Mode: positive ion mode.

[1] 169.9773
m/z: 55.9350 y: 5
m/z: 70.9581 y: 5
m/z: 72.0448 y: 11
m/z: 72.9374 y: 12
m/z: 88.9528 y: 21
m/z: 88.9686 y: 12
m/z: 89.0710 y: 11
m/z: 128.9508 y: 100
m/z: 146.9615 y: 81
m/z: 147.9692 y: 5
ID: Likely inorganic or metal-containing ion. Confidence 0.80. Elutes at 259 s.

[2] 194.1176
m/z: 58.0656 y: 20 annotation: C3H8N+
m/z: 71.9522 y: 44
m/z: 111.9685 y: 10
m/z: 112.9668 y: 4
m/z: 112.9785 y: 16
m/z: 129.9791 y: 4
m/z: 130.9891 y: 16
m/z: 135.0441 y: 68 annotation: C8H7O2+ loss of C3H9N
m/z: 136.0475 y: 3
m/z: 194.1177 y: 100 annotation: C11H16NO2+ precursor
ID: C11H16NO2+; most likely C11H16NO2 as [M]+. No structure assigned. Confidence 0.81. Elutes at 244 s.
Candidates for C11H16NO2 [M]+, with the chance of each: (4-carboxyphenyl)methyl-trimethylazanium, C[N+](C)(C)Cc1ccc(C(=O)O)cc1 0.48; (3-carboxyphenyl)methyl-trimethylazanium, C[N+](C)(C)Cc1cccc(C(=O)O)c1 0.03; something else 0.49

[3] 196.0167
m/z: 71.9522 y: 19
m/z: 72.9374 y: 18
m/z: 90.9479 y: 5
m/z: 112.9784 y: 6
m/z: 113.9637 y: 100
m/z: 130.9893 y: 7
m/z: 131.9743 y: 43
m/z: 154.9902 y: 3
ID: Likely inorganic or metal-containing ion. Confidence 0.80. Elutes at 228 s.

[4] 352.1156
m/z: 73.1028 y: 2
m/z: 80.9480 y: 4
m/z: 90.9767 y: 4
m/z: 91.9131 y: 3
m/z: 334.1049 y: 16 annotation: C18H17NNaO4+ loss of H2O
m/z: 352.1159 y: 100 annotation: C18H19NNaO5+ precursor
ID: Tentative composition C18H19NNaO5+. Confidence 0.64. Elutes at 254 s.

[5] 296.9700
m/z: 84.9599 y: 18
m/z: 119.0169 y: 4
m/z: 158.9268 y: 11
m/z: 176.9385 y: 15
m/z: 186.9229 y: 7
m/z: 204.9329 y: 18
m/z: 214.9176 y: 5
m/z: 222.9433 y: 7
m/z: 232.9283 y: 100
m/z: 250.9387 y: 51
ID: Likely inorganic or metal-containing ion. Confidence 0.80. Elutes at 239 s.

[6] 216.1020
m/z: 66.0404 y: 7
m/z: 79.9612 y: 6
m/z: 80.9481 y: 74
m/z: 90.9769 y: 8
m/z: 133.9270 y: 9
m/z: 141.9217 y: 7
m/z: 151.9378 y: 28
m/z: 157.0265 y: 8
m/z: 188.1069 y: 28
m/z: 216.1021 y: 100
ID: Tentative composition C13H14NO2+. A better scan would help confirm this. Elutes at 233 s.

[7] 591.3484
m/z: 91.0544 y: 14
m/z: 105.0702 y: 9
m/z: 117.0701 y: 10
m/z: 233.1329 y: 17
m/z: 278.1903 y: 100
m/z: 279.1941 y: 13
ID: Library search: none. No formula scored well. Elutes at 262 s.

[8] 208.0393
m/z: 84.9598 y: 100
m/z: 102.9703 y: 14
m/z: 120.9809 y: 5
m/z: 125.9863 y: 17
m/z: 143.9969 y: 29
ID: Likely calcium adduct ion: CaC7H10N3O2+. Confidence 0.80. Elutes at 247 s.

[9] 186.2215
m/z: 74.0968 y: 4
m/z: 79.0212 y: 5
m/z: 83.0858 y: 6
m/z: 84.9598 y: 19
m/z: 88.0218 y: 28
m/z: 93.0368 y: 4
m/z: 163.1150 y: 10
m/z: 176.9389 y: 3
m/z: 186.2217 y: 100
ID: The ion is C12H28N+. Elutes at 229 s.

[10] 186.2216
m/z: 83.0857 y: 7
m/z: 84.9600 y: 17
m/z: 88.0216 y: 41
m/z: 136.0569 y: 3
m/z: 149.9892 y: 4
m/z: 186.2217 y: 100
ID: The ion is C12H28N+. Elutes at 272 s.

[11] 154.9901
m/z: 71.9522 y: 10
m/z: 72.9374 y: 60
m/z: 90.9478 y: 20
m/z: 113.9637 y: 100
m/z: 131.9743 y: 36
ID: Likely inorganic or metal-containing ion. Confidence 0.80. Elutes at 265 s.

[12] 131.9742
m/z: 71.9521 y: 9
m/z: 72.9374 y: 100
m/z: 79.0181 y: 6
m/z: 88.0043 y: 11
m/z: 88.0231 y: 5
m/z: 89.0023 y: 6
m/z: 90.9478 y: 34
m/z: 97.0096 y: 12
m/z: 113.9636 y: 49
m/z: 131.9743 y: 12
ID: Likely inorganic or metal-containing ion. Confidence 0.80. Elutes at 230 s.

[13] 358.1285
m/z: 232.1270 y: 4
m/z: 266.0804 y: 31 annotation: C16H12NO3+ loss of C3H8O3
m/z: 284.0909 y: 16 annotation: C16H14NO4+ loss of C3H6O2
m/z: 301.8389 y: 4
m/z: 312.0862 y: 69 annotation: C17H14NO5+ loss of C2H6O
m/z: 313.0875 y: 4
m/z: 330.0973 y: 100 annotation: C17H16NO6+ loss of C2H4
m/z: 331.0999 y: 7
ID: C19H20NO6+; most likely C19H19NO6 as [M+H]+. No structure assigned. Confidence 0.88. Elutes at 256 s.
Candidates for C19H19NO6 [M+H]+, with the chance of each: CCOC(=O)c1cn2c(cc1=O)-c1cc3c(cc1CC2)OCC(O)CO3 0.10; something else 0.90

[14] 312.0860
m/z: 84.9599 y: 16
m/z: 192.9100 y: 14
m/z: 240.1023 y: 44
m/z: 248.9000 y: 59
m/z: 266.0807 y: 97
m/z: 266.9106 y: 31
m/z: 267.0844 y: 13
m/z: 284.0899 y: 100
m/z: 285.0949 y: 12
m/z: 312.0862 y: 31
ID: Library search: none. No formula scored well. Neutral losses: CO to 284.0899, CH2O2 to 266.0807. Elutes at 255 s.

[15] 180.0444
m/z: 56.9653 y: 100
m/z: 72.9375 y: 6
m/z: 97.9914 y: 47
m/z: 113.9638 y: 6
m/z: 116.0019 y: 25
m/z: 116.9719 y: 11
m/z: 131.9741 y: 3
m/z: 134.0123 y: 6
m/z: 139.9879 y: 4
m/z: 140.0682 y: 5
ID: Likely calcium adduct ion: CaC6H10N3O+. Confidence 0.94. Elutes at 246 s.

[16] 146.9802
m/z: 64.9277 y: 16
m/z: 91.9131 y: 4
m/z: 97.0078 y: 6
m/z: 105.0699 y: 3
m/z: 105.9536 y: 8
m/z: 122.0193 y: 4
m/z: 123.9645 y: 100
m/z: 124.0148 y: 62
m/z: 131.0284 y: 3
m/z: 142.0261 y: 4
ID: Likely inorganic or metal-containing ion. A better scan would help confirm this. Confidence 0.71. Elutes at 275 s.

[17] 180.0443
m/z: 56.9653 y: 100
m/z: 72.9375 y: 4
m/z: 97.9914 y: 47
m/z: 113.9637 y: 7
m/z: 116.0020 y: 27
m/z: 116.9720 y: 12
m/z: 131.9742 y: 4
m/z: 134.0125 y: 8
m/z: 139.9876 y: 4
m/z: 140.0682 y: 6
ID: Likely calcium adduct ion: CaC6H10N3O+. Confidence 0.94. Elutes at 277 s.

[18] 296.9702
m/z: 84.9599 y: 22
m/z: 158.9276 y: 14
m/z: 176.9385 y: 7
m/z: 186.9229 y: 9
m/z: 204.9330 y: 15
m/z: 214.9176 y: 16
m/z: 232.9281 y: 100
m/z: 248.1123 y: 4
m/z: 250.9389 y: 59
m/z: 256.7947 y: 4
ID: Likely inorganic or metal-containing ion. Confidence 0.80. Elutes at 273 s.

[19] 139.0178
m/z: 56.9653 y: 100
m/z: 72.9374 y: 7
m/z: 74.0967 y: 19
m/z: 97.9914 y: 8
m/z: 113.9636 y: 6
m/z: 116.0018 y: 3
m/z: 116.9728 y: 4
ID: Likely inorganic or metal-containing ion. Confidence 0.80. Elutes at 238 s.

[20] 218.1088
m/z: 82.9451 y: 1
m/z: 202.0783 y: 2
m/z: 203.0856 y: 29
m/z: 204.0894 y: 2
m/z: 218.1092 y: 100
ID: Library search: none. Formula candidates: C12H13FN3+, score 0.53. The first would be C12H12FN3 as [M+H]+. Elutes at 261 s.

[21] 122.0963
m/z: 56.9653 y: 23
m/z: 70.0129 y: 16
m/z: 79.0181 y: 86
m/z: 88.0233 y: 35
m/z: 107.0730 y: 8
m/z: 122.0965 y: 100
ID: Tentative composition C8H12N+. This ion alone may not settle the call. Much of the strong signal is not assigned to this ion. Elutes at 264 s.

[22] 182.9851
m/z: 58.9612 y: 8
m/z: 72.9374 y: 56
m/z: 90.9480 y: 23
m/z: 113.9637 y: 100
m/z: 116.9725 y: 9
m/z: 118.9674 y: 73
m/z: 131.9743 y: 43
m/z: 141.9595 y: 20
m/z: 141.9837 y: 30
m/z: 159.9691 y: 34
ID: Likely inorganic or metal-containing ion. Confidence 0.80. Elutes at 277 s.

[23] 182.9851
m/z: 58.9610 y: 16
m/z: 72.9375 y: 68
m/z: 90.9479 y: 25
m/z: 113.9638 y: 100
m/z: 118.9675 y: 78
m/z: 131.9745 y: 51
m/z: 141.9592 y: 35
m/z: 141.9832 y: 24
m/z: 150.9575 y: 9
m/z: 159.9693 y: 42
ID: Likely inorganic or metal-containing ion. Confidence 0.80. Elutes at 247 s.

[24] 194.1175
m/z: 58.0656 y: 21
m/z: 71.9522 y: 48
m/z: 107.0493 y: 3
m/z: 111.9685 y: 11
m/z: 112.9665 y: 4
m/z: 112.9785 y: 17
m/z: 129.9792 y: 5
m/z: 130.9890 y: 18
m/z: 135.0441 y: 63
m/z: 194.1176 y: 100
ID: C11H16NO2+; most likely C11H16NO2 as [M]+. No structure assigned. Elutes at 274 s.

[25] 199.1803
m/z: 74.0967 y: 100 annotation: C4H12N+
m/z: 90.9768 y: 5
m/z: 91.0542 y: 34 annotation: C7H7+
m/z: 100.0757 y: 35 annotation: C5H10NO+ loss of C6H13N
m/z: 116.9621 y: 24
m/z: 117.9594 y: 15
m/z: 132.0905 y: 4
m/z: 132.1017 y: 4
m/z: 134.9725 y: 19
m/z: 199.1811 y: 43 annotation: C11H23N2O+ precursor
ID: C11H23N2O+; most likely C11H22N2O as [M+H]+. No structure assigned. Likely class: Organic carbonic acids and derivatives. A better scan would help confirm this. Confidence 0.89. Elutes at 253 s.
Candidates for C11H22N2O [M+H]+, with the chance of each: 3-cyclohexyl-1,1-diethylurea, CCN(CC)C(=O)NC1CCCCC1 0.31; something else 0.69

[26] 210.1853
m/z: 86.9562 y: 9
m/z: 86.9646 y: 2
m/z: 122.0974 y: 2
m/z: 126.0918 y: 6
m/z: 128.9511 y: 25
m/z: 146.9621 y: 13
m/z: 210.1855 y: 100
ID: Likely inorganic or metal-containing ion. Confidence 0.80. Elutes at 271 s.

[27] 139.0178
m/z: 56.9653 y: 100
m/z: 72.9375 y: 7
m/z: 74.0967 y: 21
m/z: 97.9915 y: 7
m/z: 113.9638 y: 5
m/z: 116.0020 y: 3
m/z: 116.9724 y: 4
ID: Likely inorganic or metal-containing ion. Confidence 0.80. Elutes at 268 s.

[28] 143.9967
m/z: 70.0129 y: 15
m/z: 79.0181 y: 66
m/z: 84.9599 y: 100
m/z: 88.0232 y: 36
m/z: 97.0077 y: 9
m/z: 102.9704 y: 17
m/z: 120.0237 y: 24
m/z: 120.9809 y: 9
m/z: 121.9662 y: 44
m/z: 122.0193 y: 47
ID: Likely inorganic or metal-containing ion. A better scan would help confirm this. Confidence 0.76. Elutes at 257 s.

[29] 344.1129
m/z: 298.0709 y: 13 annotation: C16H12NO5+ loss of C2H6O
m/z: 316.0817 y: 100 annotation: C16H14NO6+ loss of C2H4
m/z: 317.0854 y: 12
ID: C18H18NO6+; most likely C18H17NO6 as [M+H]+. No structure assigned. Confidence 0.77. Elutes at 228 s.

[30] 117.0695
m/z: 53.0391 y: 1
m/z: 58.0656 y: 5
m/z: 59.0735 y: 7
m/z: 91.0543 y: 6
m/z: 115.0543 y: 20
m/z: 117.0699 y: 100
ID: The ion is C9H9+. Elutes at 260 s.

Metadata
MS platform: Q Exactive
Preparation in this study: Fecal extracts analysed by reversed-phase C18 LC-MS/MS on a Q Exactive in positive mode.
This injection: run type: standard
Data set: ONR Primary - Rat - fecal
